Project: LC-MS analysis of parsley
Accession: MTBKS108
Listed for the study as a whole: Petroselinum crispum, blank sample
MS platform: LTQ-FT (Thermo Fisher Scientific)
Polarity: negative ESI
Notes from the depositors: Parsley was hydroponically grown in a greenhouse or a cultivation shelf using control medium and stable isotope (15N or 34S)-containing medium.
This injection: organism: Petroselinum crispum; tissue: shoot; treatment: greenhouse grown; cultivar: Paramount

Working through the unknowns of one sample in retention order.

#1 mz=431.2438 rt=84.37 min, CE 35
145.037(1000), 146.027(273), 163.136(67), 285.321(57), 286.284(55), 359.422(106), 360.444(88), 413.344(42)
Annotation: Ion formula C25H35O6-; adduct and structure open. This scan alone may not settle the call. Much of the strong signal is not assigned to this ion.

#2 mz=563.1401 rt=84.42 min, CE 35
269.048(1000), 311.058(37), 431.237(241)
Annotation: Ion formula C26H27O14-; adduct and structure open. This scan alone may not settle the call. Much of the strong signal is not assigned to this ion. The spectrum may be mixed.

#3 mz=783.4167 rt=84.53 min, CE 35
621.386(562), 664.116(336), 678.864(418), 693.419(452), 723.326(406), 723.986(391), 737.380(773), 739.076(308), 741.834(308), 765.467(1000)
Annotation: Best ion formula, uncertain: C40H63O15-. Much of the strong signal is not assigned to this ion.
